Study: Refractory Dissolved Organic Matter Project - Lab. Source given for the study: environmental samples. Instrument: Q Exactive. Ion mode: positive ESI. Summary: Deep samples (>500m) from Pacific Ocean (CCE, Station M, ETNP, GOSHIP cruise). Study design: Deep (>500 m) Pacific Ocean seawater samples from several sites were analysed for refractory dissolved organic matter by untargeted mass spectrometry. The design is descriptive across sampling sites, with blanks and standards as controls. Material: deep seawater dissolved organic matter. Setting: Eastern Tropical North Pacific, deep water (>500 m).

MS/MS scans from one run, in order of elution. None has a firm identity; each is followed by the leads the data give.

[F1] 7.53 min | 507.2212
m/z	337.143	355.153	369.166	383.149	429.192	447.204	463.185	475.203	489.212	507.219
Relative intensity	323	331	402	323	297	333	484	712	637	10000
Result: Tentative composition C26H35O10+. This scan alone may not settle the call.

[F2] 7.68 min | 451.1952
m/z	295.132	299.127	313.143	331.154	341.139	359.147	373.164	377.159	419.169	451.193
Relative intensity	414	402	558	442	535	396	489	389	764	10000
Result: Ion C23H31O9+, likely [M+H]+ of C23H30O9; structure open.
Annotated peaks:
  299.127 C18H19O4+
  313.143 C19H21O4+
  331.154 C19H23O5+
  359.147 C20H23O6+ (C3H8O3 lost)
  373.164 C21H25O6+ (C2H6O3 lost)
  377.159 C20H25O7+ (C3H6O2 lost)
  419.169 C22H27O8+ (CH4O lost)
  451.193 precursor

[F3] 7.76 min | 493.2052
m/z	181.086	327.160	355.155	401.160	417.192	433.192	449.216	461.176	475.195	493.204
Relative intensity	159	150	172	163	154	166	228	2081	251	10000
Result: Tentative composition C25H33O10+. This scan alone may not settle the call.

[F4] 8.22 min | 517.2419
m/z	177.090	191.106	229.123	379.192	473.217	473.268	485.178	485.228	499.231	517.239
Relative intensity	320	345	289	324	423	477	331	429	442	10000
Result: Tentative composition C28H37O9+.
Annotated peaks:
  177.090 C11H13O2+
  191.106 C12H15O2+
  499.231 C28H35O8+ (H2O lost)
  517.239 precursor

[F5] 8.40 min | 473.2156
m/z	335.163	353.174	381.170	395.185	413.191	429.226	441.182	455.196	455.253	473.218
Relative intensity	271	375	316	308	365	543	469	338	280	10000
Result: Tentative composition C26H33O8+.
Annotated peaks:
  335.163 C22H23O3+
  353.174 C22H25O4+
  381.170 C23H25O5+ (C3H8O3 lost)
  395.185 C24H27O5+ (C2H6O3 lost)
  429.226 C25H33O6+ (CO2 lost)
  473.218 precursor

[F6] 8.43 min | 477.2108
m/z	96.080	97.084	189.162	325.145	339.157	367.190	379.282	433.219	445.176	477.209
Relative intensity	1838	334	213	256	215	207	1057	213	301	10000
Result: Precursor loses CO2 to 433.219. By mass alone: 96.080 C6H10N+.

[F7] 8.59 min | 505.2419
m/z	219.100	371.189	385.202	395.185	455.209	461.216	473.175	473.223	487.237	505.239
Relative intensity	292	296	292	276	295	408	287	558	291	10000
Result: Tentative composition C27H37O9+.
Annotated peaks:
  219.100 C13H15O3+
  395.185 C24H27O5+
  461.216 C25H33O8+ (C2H4O lost)
  505.239 precursor

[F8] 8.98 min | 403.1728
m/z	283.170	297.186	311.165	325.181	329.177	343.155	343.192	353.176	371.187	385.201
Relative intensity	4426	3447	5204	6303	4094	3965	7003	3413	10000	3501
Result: Unknown.

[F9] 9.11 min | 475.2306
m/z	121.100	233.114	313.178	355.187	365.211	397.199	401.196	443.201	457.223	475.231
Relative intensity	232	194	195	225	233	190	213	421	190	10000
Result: Tentative composition C26H35O8+. This scan alone may not settle the call.
Annotated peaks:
  313.178 C20H25O3+
  355.187 C22H27O4+
  365.211 C24H29O3+
  397.199 C24H29O5+ (C2H6O3 lost)
  401.196 C23H29O6+ (C3H6O2 lost)
  475.231 precursor

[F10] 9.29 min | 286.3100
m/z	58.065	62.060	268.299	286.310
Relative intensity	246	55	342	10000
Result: Ion C18H40NO+, likely [M+H]+ of C18H39NO; structure open.
Annotated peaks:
  58.065 C3H8N+
  62.060 C2H8NO+
  268.299 C18H38N+ (H2O lost)
  286.310 precursor

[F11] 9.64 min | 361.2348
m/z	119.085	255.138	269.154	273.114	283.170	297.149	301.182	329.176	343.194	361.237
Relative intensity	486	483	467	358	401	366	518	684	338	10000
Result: Tentative composition C22H33O4+. This scan alone may not settle the call.

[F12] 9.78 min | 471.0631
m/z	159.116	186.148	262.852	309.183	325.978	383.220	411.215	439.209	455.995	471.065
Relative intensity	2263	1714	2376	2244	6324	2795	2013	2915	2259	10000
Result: By mass alone: 159.116 C12H15+.

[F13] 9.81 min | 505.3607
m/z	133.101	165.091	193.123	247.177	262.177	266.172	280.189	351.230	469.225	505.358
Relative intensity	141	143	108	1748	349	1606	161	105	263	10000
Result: Ion C27H50N2NaO5+, likely [M+Na]+ of C27H50N2O5; structure open.
Annotated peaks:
  133.101 C10H13+
  165.091 C10H13O2+
  247.177 C13H24N2NaO+
  262.177 C14H25NNaO2+
  266.172 C13H25NNaO3+
  280.189 C16H26NO3+
  505.358 precursor

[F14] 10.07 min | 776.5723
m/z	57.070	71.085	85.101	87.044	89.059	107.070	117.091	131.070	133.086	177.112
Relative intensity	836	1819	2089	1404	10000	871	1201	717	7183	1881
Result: Tentative composition C38H82NO14+.
Annotated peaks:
  57.070 C4H9+
  71.085 C5H11+
  85.101 C6H13+
  87.044 C4H7O2+
  89.059 C4H9O2+
  107.070 C4H11O3+
  117.091 C6H13O2+
  131.070 C6H11O3+
  133.086 C6H13O3+
  177.112 C8H17O4+
Possible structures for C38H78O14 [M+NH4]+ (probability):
  CCCCCCCCCCCCOCCOCCOCCOCCOCCOCCOCCOCCOCCOCCOCCOCCOCCO (0.42)
  other (0.58)

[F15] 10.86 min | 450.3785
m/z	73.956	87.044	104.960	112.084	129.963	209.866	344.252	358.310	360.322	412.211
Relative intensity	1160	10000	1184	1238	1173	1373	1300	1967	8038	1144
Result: Ion C24H52NO6+, likely [M+NH4]+ of C24H48O6; structure open. This scan alone may not settle the call.
Annotated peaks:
  87.044 C4H7O2+
Possible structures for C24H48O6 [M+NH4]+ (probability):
  CCCCCCCCCCCCCCOCCOCCOCCOCCOC(C)=O (in silico) (0.15)
  other (0.85)

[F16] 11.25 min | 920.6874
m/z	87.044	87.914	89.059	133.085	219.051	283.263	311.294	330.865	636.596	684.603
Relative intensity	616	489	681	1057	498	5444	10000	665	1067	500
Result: Tentatively CCCCCCCCCCCCCCCCOCCOCCOCCOCCOCCOCCOCCOCCOCCOCCOCCOCCOCCOCCOCCO or a related isomer (C46H94O16, [M+NH4]+). Class: Organooxygen compounds. This scan alone may not settle the call.
Annotated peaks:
  87.044 C4H7O2+
  89.059 C4H9O2+
  133.085 C6H13O3+
  283.263 C18H35O2+
  311.294 C20H39O2+
Possible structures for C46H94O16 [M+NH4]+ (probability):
  CCCCCCCCCCCCCCCCOCCOCCOCCOCCOCCOCCOCCOCCOCCOCCOCCOCCOCCOCCOCCO (0.30)
  other (0.70)

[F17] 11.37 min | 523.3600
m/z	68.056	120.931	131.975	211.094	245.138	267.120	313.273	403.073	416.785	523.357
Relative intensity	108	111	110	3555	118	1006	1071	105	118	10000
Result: Tentative composition C28H52NaO7+.
Annotated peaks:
  211.094 C9H16NaO4+
  267.120 C12H20NaO5+
  313.273 C19H37O3+
  523.357 precursor
